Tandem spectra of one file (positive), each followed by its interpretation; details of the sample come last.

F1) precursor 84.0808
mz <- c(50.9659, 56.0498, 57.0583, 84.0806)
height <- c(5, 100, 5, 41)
Likely formula C5H9N ([M+H]+, ion C5H10N+). Elutes at 2.8 min.
Possible structures for C5H9N [M+H]+ (probability): N-ethylcyclopropen-1-amine, CCNC1=CC1 6% | 1-methyl-1-azaspiro[2.2]pentane, CN1CC12CC2 5% | 2-Methylbutyronitrile, CCC(C)C#N 4% | something else 85%
Assigned peaks: 84.0806 = precursor | 56.0498 = C3H6N+

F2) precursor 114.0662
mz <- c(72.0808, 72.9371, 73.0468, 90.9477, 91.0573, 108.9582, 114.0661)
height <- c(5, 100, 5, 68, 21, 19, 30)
The ion is C4H8N3O+. A better scan would help confirm this. Much of the strong signal is not assigned to this ion. Elutes at 2.8 min.

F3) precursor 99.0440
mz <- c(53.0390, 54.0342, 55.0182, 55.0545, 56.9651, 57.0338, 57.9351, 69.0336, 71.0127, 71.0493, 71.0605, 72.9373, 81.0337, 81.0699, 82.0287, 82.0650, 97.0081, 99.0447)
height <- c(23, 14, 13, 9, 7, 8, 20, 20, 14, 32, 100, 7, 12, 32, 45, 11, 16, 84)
The ion is C5H7O2+. Elutes at 2.8 min.

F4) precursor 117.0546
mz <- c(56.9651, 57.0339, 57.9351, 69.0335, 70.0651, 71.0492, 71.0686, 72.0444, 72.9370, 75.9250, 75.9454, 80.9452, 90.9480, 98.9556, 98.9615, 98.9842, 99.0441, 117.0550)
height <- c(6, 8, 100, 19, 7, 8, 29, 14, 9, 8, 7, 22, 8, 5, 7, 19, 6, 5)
Likely formula C5H8O3 ([M+H]+, ion C5H9O3+). Elutes at 2.8 min.

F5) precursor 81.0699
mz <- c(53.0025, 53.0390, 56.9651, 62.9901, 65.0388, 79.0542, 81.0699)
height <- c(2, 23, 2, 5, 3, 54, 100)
The ion is C6H9+. Elutes at 2.8 min.

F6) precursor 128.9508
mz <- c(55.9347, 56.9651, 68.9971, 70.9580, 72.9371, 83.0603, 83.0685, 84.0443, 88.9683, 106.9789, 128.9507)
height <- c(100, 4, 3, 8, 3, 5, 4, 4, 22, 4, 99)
Reads as inorganic or metal-containing ion. Elutes at 2.8 min.

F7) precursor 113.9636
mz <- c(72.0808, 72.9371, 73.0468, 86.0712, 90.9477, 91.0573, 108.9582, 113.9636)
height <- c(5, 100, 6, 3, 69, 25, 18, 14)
Likely iron adduct ion: FeC2H4NO+. Elutes at 2.8 min.

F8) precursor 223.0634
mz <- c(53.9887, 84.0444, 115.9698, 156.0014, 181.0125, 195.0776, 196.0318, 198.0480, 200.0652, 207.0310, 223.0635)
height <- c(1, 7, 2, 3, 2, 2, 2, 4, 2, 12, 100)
Reads as metal adduct ion. Elutes at 2.9 min.

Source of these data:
Species: Homo sapiens
Run details: method: LC-MS/MS positive, data-dependent MS2 setting IE0; material: serum (reference material SRM 971)
Title: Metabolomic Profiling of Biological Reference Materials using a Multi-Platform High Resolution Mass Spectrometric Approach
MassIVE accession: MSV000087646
